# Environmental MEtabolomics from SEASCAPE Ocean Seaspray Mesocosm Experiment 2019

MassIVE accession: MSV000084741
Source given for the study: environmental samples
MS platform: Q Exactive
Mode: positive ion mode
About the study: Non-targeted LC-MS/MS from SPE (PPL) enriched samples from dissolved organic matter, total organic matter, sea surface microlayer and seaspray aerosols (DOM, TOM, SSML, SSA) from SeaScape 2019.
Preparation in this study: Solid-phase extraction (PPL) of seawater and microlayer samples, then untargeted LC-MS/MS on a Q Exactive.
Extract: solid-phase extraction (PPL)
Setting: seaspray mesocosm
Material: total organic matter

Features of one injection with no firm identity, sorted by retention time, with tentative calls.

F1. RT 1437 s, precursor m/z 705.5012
57.069: 0.04, 71.085: 0.16 (C5H11+), 85.101: 0.11 (C6H13+), 251.047: 0.04 (C12H12O4P+), 327.078: 1.00 (C18H16O4P+), 453.219: 0.40 (C27H34O4P+), 579.376: 0.07
Assignment: Ion formula probably C45H70O4P+. Likely class: Organic phosphoric acids and derivatives. Confidence 0.67.
Structure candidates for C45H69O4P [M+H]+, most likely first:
- tris(2-nonylphenyl) phosphate, CCCCCCCCCc1ccccc1OP(=O)(Oc1ccccc1CCCCCCCCC)Oc1ccccc1CCCCCCCCC 0.09
- tris[2-(7-methyloctyl)phenyl] phosphate, CC(C)CCCCCCc1ccccc1OP(=O)(Oc1ccccc1CCCCCCC(C)C)Oc1ccccc1CCCCCCC(C)C 0.07
- tris(4-nonylphenyl) phosphate, CCCCCCCCCc1ccc(OP(=O)(Oc2ccc(CCCCCCCCC)cc2)Oc2ccc(CCCCCCCCC)cc2)cc1 0.07
- CCCCCCC(C)(C)c1ccc(OP(=O)(Oc2ccc(C(C)(C)CCCCCC)cc2)Oc2ccc(C(C)(C)CCCCCC)cc2)cc1 (in silico) 0.04
- other 0.73

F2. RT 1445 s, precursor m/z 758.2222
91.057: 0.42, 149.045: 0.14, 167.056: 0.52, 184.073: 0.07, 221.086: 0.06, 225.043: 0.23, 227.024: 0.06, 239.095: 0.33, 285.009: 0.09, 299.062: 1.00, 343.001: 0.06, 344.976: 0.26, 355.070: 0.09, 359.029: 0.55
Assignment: Reads as siloxane background ion. Confidence 0.95.

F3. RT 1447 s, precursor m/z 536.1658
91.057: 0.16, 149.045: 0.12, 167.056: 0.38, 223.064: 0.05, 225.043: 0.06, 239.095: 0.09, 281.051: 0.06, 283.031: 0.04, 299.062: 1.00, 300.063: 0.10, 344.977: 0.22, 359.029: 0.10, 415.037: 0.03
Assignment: Reads as siloxane background ion. Confidence 0.95.

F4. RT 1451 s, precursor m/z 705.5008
71.085: 0.14 (C5H11+), 85.101: 0.09 (C6H13+), 251.047: 0.06 (C12H12O4P+), 327.078: 1.00 (C18H16O4P+), 453.219: 0.38 (C27H34O4P+), 579.376: 0.06
Assignment: Ion formula probably C45H70O4P+. Likely class: Organic phosphoric acids and derivatives. Confidence 0.67.
Structure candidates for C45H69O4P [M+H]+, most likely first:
- tris(2-nonylphenyl) phosphate, CCCCCCCCCc1ccccc1OP(=O)(Oc1ccccc1CCCCCCCCC)Oc1ccccc1CCCCCCCCC 0.09
- tris[2-(7-methyloctyl)phenyl] phosphate, CC(C)CCCCCCc1ccccc1OP(=O)(Oc1ccccc1CCCCCCC(C)C)Oc1ccccc1CCCCCCC(C)C 0.07
- tris(4-nonylphenyl) phosphate, CCCCCCCCCc1ccc(OP(=O)(Oc2ccc(CCCCCCCCC)cc2)Oc2ccc(CCCCCCCCC)cc2)cc1 0.07
- CCCCCCC(C)(C)c1ccc(OP(=O)(Oc2ccc(C(C)(C)CCCCCC)cc2)Oc2ccc(C(C)(C)CCCCCC)cc2)cc1 (in silico) 0.04
- other 0.73

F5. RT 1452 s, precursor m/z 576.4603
102.902: 0.04, 126.022: 0.08, 160.110: 0.04 (C9H15NNa+), 192.166: 0.05, 242.155: 0.04, 334.236: 0.71 (C18H33NNaO3+), 348.251: 0.15 (C19H35NNaO3+), 362.268: 0.06, 448.856: 0.04, 527.690: 0.04, 567.190: 0.03, 576.460: 1.00 (C33H63NNaO5+ precursor)
Assignment: Likely NAGly 15:0/16:0, CCCCCCCCCCCCCCC(=O)OC(CCCCCCCC)CCCCCCC(=O)NCC(=O)O or a close isomer (C33H63NO5, [M+Na]+). Likely class: Carboxylic acids and derivatives. Confidence 0.84.
Structure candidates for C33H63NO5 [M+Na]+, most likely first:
- Topostin B-553, CCCCCCCCCCCCCC(CC(=O)NCC(=O)O)OC(=O)CCCCCCCCCCCC(C)C 0.29
- NAGly 15:0/16:0, CCCCCCCCCCCCCCC(=O)OC(CCCCCCCC)CCCCCCC(=O)NCC(=O)O 0.26
- CC(C)CCCCCCCCCCCC(=O)OC(CCCCCCCCCCC(C)C)CC(=O)NCC(=O)O 0.08
- CC(C)CCCCCCCCCCCC(CC(=O)NCC(=O)O)OC(=O)CCCCCCCCCCC(C)C 0.05
- other 0.32

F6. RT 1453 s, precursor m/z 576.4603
68.893: 0.06, 78.083: 0.06, 80.115: 0.06, 126.023: 0.16, 127.039: 0.06 (C6H7O3+), 160.878: 0.07, 169.094: 0.07, 211.993: 0.08, 334.236: 1.00 (C18H33NNaO3+), 348.253: 0.26, 362.268: 0.10, 545.693: 0.07
Assignment: Ion C33H63NNaO5+, likely [M+Na]+ of C33H63NO5; structure open. Likely class: Carboxylic acids and derivatives. This scan alone may not settle the call. Confidence 0.92.
Structure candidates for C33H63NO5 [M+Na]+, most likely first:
- CC(C)CCCCCCCCCCCC(CC(=O)NCC(=O)O)OC(=O)CCCCCCCCCCC(C)C 0.17
- 2-(9-tetradecanoyloxyheptadecanoylamino)acetic acid, CCCCCCCCCCCCCC(=O)OC(CCCCCCCC)CCCCCCCC(=O)NCC(=O)O 0.08
- CCCCCCCCCCCCCC(=O)OC(CCCCCCCCCCCC(C)C)CC(=O)NCC(=O)O 0.03
- other 0.72

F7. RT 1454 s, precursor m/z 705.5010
57.070: 0.04 (C4H9+), 71.085: 0.14 (C5H11+), 85.101: 0.13 (C6H13+), 251.047: 0.10 (C12H12O4P+), 327.078: 1.00 (C18H16O4P+), 453.220: 0.35 (C27H34O4P+), 579.379: 0.11
Assignment: Ion formula probably C45H70O4P+. Likely class: Organic phosphoric acids and derivatives. Confidence 0.67.
Structure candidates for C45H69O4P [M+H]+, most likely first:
- tris(2-nonylphenyl) phosphate, CCCCCCCCCc1ccccc1OP(=O)(Oc1ccccc1CCCCCCCCC)Oc1ccccc1CCCCCCCCC 0.09
- tris[2-(7-methyloctyl)phenyl] phosphate, CC(C)CCCCCCc1ccccc1OP(=O)(Oc1ccccc1CCCCCCC(C)C)Oc1ccccc1CCCCCCC(C)C 0.07
- tris(4-nonylphenyl) phosphate, CCCCCCCCCc1ccc(OP(=O)(Oc2ccc(CCCCCCCCC)cc2)Oc2ccc(CCCCCCCCC)cc2)cc1 0.07
- CCCCCCC(C)(C)c1ccc(OP(=O)(Oc2ccc(C(C)(C)CCCCCC)cc2)Oc2ccc(C(C)(C)CCCCCC)cc2)cc1 (in silico) 0.04
- other 0.73

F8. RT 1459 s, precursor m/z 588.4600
133.919: 0.05, 142.841: 0.05, 154.089: 0.06, 161.199: 0.06, 177.154: 0.06, 186.182: 0.05, 202.248: 0.05, 214.769: 0.06, 334.242: 0.19, 348.251: 1.00 (C19H35NNaO3+), 351.142: 0.06, 374.720: 0.06, 481.456: 0.05, 588.460: 0.65 (C34H63NNaO5+ precursor)
Assignment: Ion C34H63NNaO5+, likely [M+Na]+ of C34H63NO5; structure open. This scan alone may not settle the call. Confidence 0.90.
Structure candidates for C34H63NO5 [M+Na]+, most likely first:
- CC(C)CCCCCCCC=CCCC(=O)OC(CCCCCCCCCCCC(C)C)CC(=O)NCC(=O)O 0.28
- CCCCCC=CCCCCCCCC(=O)OC(CCCCCCCC)CCCCCCCC(=O)NCC(=O)O 0.13
- 2-[9-[(Z)-tetradec-9-enoyl]oxyoctadecanoylamino]acetic acid, CCCCC=CCCCCCCCC(=O)OC(CCCCCCCCC)CCCCCCCC(=O)NCC(=O)O 0.03
- other 0.56

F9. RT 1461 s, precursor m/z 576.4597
334.238: 0.15, 348.251: 1.00 (C19H35NNaO3+)
Assignment: Likely NAGly 15:0/16:0, CCCCCCCCCCCCCCC(=O)OC(CCCCCCCC)CCCCCCC(=O)NCC(=O)O or a close isomer (C33H63NO5, [M+Na]+). Likely class: Carboxylic acids and derivatives. This scan alone may not settle the call. Confidence 0.82.
Structure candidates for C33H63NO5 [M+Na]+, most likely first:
- Topostin B-553, CCCCCCCCCCCCCC(CC(=O)NCC(=O)O)OC(=O)CCCCCCCCCCCC(C)C 0.26
- NAGly 15:0/16:0, CCCCCCCCCCCCCCC(=O)OC(CCCCCCCC)CCCCCCC(=O)NCC(=O)O 0.24
- CC(C)CCCCCCCCCCCC(=O)OC(CCCCCCCCCCC(C)C)CC(=O)NCC(=O)O 0.07
- CC(C)CCCCCCCCCCCC(CC(=O)NCC(=O)O)OC(=O)CCCCCCCCCCC(C)C 0.05
- other 0.38

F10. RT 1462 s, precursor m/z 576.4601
126.021: 0.04, 133.013: 0.04, 168.829: 0.04, 183.831: 0.04, 191.855: 0.04, 274.169: 0.04, 334.238: 0.15, 348.251: 1.00 (C19H35NNaO3+), 414.240: 0.05, 533.275: 0.04
Assignment: Likely NAGly 15:0/16:0, CCCCCCCCCCCCCCC(=O)OC(CCCCCCCC)CCCCCCC(=O)NCC(=O)O or a close isomer (C33H63NO5, [M+Na]+). Likely class: Carboxylic acids and derivatives. This scan alone may not settle the call. Confidence 0.82.
Structure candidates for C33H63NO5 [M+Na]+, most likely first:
- Topostin B-553, CCCCCCCCCCCCCC(CC(=O)NCC(=O)O)OC(=O)CCCCCCCCCCCC(C)C 0.26
- NAGly 15:0/16:0, CCCCCCCCCCCCCCC(=O)OC(CCCCCCCC)CCCCCCC(=O)NCC(=O)O 0.24
- CC(C)CCCCCCCCCCCC(=O)OC(CCCCCCCCCCC(C)C)CC(=O)NCC(=O)O 0.07
- CC(C)CCCCCCCCCCCC(CC(=O)NCC(=O)O)OC(=O)CCCCCCCCCCC(C)C 0.05
- other 0.38

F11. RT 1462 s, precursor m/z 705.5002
57.069: 0.04 (C4H9+), 71.085: 0.17 (C5H11+), 85.101: 0.11 (C6H13+), 251.046: 0.07 (C12H12O4P+), 327.078: 1.00 (C18H16O4P+), 413.972: 0.03, 453.219: 0.40 (C27H34O4P+), 462.953: 0.03
Assignment: Ion formula probably C45H70O4P+. Likely class: Organic phosphoric acids and derivatives. Confidence 0.67.
Structure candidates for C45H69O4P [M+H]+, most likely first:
- tris(2-nonylphenyl) phosphate, CCCCCCCCCc1ccccc1OP(=O)(Oc1ccccc1CCCCCCCCC)Oc1ccccc1CCCCCCCCC 0.09
- tris[2-(7-methyloctyl)phenyl] phosphate, CC(C)CCCCCCc1ccccc1OP(=O)(Oc1ccccc1CCCCCCC(C)C)Oc1ccccc1CCCCCCC(C)C 0.07
- tris(4-nonylphenyl) phosphate, CCCCCCCCCc1ccc(OP(=O)(Oc2ccc(CCCCCCCCC)cc2)Oc2ccc(CCCCCCCCC)cc2)cc1 0.07
- CCCCCCC(C)(C)c1ccc(OP(=O)(Oc2ccc(C(C)(C)CCCCCC)cc2)Oc2ccc(C(C)(C)CCCCCC)cc2)cc1 (in silico) 0.04
- other 0.73

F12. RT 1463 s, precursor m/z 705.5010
57.070: 0.04, 67.946: 0.04, 71.086: 0.12 (C5H11+), 85.101: 0.12 (C6H13+), 128.066: 0.04, 184.074: 0.07, 245.227: 0.03, 251.048: 0.07, 307.115: 0.04, 327.078: 1.00 (C18H16O4P+), 453.219: 0.40 (C27H34O4P+), 579.382: 0.09, 596.037: 0.03, 699.834: 0.03
Assignment: Ion formula probably C45H70O4P+. Confidence 0.67.
Structure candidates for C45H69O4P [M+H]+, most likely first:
- tris(2-nonylphenyl) phosphate, CCCCCCCCCc1ccccc1OP(=O)(Oc1ccccc1CCCCCCCCC)Oc1ccccc1CCCCCCCCC 0.09
- tris[2-(7-methyloctyl)phenyl] phosphate, CC(C)CCCCCCc1ccccc1OP(=O)(Oc1ccccc1CCCCCCC(C)C)Oc1ccccc1CCCCCCC(C)C 0.07
- tris(4-nonylphenyl) phosphate, CCCCCCCCCc1ccc(OP(=O)(Oc2ccc(CCCCCCCCC)cc2)Oc2ccc(CCCCCCCCC)cc2)cc1 0.07
- CCCCCCC(C)(C)c1ccc(OP(=O)(Oc2ccc(C(C)(C)CCCCCC)cc2)Oc2ccc(C(C)(C)CCCCCC)cc2)cc1 (in silico) 0.04
- other 0.73

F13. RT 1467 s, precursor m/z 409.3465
70.887: 0.02, 81.070: 0.12 (C6H9+), 83.085: 0.11 (C6H11+), 88.043: 0.02, 107.049: 0.02 (C7H7O+), 180.106: 0.02, 196.016: 0.02, 208.055: 0.02, 271.207: 0.02 (C19H27O+), 315.871: 0.02, 328.848: 0.02, 329.139: 0.02, 406.046: 0.02, 409.346: 1.00 (C29H45O+ precursor)
Assignment: Tentatively CCC(C=CC(C)C1CCC2C3C(=O)C=C4C=CCCC4(C)C3CCC12C)C(C)C or a related isomer (C29H44O, [M+H]+). Likely class: Steroids and steroid derivatives. This scan alone may not settle the call. Confidence 0.51.
Structure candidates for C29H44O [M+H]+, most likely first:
- CCC(C=CC(C)C1CCC2C3C(=O)C=C4C=CCCC4(C)C3CCC12C)C(C)C 0.38
- CCC(C=CC(C)C1CCC2C3CC(=O)C4=CC=CCC4(C)C3CCC12C)C(C)C 0.14
- other 0.48

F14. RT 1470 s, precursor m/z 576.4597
70.901: 0.04, 76.088: 0.04, 87.077: 0.04, 90.080: 0.04, 95.086: 0.05 (C7H11+), 96.941: 0.04, 139.138: 0.05, 153.925: 0.05, 181.223: 0.05, 260.037: 0.04, 274.153: 0.05, 345.189: 0.04, 348.251: 1.00 (C19H35NNaO3+), 407.219: 0.05
Assignment: Likely NAGly 15:0/16:0, CCCCCCCCCCCCCCC(=O)OC(CCCCCCCC)CCCCCCC(=O)NCC(=O)O or a close isomer (C33H63NO5, [M+Na]+). Likely class: Carboxylic acids and derivatives. This scan alone may not settle the call. Confidence 0.82.
Structure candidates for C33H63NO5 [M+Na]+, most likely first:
- Topostin B-553, CCCCCCCCCCCCCC(CC(=O)NCC(=O)O)OC(=O)CCCCCCCCCCCC(C)C 0.26
- NAGly 15:0/16:0, CCCCCCCCCCCCCCC(=O)OC(CCCCCCCC)CCCCCCC(=O)NCC(=O)O 0.24
- CC(C)CCCCCCCCCCCC(=O)OC(CCCCCCCCCCC(C)C)CC(=O)NCC(=O)O 0.07
- CC(C)CCCCCCCCCCCC(CC(=O)NCC(=O)O)OC(=O)CCCCCCCCCCC(C)C 0.05
- other 0.38

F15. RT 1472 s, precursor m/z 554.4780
68.990: 0.06, 76.082: 0.06, 90.055: 1.00 (C3H8NO2+), 121.102: 0.14 (C9H13+), 135.118: 0.13 (C10H15+), 187.803: 0.06, 219.211: 0.10 (C16H27+), 237.222: 0.14 (C16H29O+), 265.242: 0.06, 266.251: 0.11, 287.326: 0.06, 309.227: 0.06, 326.273: 0.14, 463.677: 0.06
Assignment: Likely NAGly 15:0/16:0, CCCCCCCCCCCCCCC(=O)OC(CCCCCCCC)CCCCCCC(=O)NCC(=O)O or a close isomer (C33H63NO5, [M+H]+). Likely class: Carboxylic acids and derivatives. This ion alone may not settle the call. Confidence 0.72.

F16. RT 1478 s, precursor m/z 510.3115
132.081: 0.65 (C9H10N+), 136.039: 0.37 (C7H6NO2+), 248.164: 1.00 (C15H22NO2+), 364.183: 0.03, 398.186: 0.12 (C25H24N3O2+), 510.311: 0.73 (C33H40N3O2+ precursor)
Assignment: Likely Cyasorb, CCCCCCCCOc1ccc(-c2nc(-c3ccc(C)cc3C)nc(-c3ccc(C)cc3C)n2)c(O)c1 (C33H39N3O2, [M+H]+). Likely class: Phenol ethers. Confidence 0.82.
Structure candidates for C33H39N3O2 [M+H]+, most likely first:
- Cyasorb, CCCCCCCCOc1ccc(-c2nc(-c3ccc(C)cc3C)nc(-c3ccc(C)cc3C)n2)c(O)c1 0.82
- CCCCC(CC)COc1ccc(-c2nc(-c3ccc(C)cc3C)nc(-c3ccc(C)cc3C)n2)c(O)c1 0.03
- other 0.15

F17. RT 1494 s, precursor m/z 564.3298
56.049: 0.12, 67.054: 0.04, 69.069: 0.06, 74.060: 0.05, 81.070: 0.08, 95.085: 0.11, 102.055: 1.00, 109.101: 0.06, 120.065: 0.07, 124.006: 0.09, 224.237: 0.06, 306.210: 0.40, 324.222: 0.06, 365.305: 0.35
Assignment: Small ions: 120.065 C4H10NO3+, 109.101 C8H13+, 102.055 C4H8NO2+, 95.085 C7H11+, 81.070 C6H9+, 69.069 C5H9+, 56.049 C3H6N+.

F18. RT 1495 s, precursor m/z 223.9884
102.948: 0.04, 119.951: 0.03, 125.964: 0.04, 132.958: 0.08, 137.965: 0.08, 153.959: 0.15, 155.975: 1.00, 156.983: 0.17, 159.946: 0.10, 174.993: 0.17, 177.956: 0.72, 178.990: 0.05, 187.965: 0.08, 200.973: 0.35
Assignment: Reads as inorganic or metal-containing ion. Confidence 0.80.

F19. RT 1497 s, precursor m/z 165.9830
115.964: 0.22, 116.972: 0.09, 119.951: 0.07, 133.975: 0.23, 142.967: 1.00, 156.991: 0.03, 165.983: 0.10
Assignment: Reads as inorganic or metal-containing ion. Confidence 0.80.

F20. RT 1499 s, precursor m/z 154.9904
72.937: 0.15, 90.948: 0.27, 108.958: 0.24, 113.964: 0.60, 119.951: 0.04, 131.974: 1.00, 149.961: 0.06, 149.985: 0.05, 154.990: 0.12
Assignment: Reads as inorganic or metal-containing ion. Confidence 0.80.

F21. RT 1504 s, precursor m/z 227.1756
83.085: 0.03, 96.080: 0.05 (C6H10N+), 100.112: 0.85 (C6H14N+), 114.091: 0.07 (C6H12NO+), 185.096: 0.03, 199.112: 0.05, 209.165: 0.42 (C12H21N2O+ (H2O lost)), 227.175: 1.00 (C12H23N2O2+ precursor)
Assignment: Ion C12H23N2O2+, likely [M+H]+ of C12H22N2O2; structure open. Confidence 0.81.
Structure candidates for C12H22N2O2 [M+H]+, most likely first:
- 1,8-diazacyclotetradecane-2,7-dione, O=C1CCCCC(=O)NCCCCCCN1 0.37
- other 0.63

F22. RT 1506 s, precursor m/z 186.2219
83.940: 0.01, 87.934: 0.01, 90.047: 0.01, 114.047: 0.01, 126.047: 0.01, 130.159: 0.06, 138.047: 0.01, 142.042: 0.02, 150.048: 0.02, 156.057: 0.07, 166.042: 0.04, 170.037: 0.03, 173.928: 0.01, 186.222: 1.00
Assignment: Composition C12H28N+; not identified further.

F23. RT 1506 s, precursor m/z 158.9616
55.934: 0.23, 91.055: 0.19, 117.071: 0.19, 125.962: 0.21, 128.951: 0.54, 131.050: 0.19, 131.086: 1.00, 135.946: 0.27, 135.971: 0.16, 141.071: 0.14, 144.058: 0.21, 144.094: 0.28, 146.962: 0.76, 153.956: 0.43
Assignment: Probably not a sample metabolite as such: iron adduct ion, FeC3H5NO3+. Confidence 0.96.

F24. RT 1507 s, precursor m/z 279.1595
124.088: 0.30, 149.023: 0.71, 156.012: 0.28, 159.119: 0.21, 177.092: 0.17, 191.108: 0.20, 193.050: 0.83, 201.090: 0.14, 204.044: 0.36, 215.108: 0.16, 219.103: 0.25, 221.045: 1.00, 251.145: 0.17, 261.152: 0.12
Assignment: Composition C16H23O4+; not identified further. This scan alone may not settle the call.

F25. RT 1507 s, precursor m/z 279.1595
124.087: 0.44, 135.117: 0.25 (C10H15+), 149.023: 0.81 (C8H5O3+), 149.096: 0.24 (C10H13O+), 156.011: 0.28, 173.096: 0.25 (C12H13O+), 191.107: 0.31 (C12H15O2+ (C4H8O2 lost)), 193.049: 0.82 (C10H9O4+ (C6H14 lost)), 201.128: 0.25 (C14H17O+ (C2H6O3 lost)), 204.044: 0.61, 219.102: 0.42 (C13H15O3+ (C3H8O lost)), 219.139: 0.30 (C14H19O2+ (C2H4O2 lost)), 221.044: 1.00, 261.149: 0.21 (C16H21O3+ (H2O lost))
Assignment: Ion formula probably C16H23O4+. Confidence 0.63.

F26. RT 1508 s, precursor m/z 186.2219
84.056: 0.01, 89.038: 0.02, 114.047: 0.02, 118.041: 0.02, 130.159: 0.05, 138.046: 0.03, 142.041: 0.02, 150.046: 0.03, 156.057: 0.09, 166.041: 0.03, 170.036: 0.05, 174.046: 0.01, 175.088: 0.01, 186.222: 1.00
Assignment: Composition C12H28N+; not identified further.

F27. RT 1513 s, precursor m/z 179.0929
95.060: 0.11 (C5H7N2+ (C3H4N2O lost)), 133.102: 0.05, 137.082: 1.00 (C6H9N4+ (C2H2O lost)), 151.075: 0.03, 161.059: 0.03
Assignment: Ion C8H11N4O+, likely [M+H]+ of C8H10N4O; structure open. Confidence 0.90.

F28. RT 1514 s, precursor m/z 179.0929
95.060: 0.11 (C5H7N2+ (C3H4N2O lost)), 133.101: 0.05, 137.082: 1.00 (C6H9N4+ (C2H2O lost)), 161.097: 0.04
Assignment: Ion C8H11N4O+, likely [M+H]+ of C8H10N4O; structure open. Confidence 0.89.

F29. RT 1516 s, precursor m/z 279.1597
121.101: 0.17 (C9H13+), 124.086: 0.21, 145.100: 0.30 (C11H13+), 149.023: 0.71 (C8H5O3+), 149.059: 0.18 (C9H9O2+), 156.012: 0.46, 159.080: 0.22 (C11H11O+), 163.112: 0.22 (C11H15O+), 193.050: 0.78 (C10H9O4+ (C6H14 lost)), 204.045: 0.46, 205.123: 0.17 (C13H17O2+ (C3H6O2 lost)), 215.143: 0.17 (C15H19O+ (CH2O2 + H2O lost)), 219.102: 0.29 (C13H15O3+ (C3H8O lost)), 221.044: 1.00
Assignment: Ion formula probably C16H23O4+. Confidence 0.63.
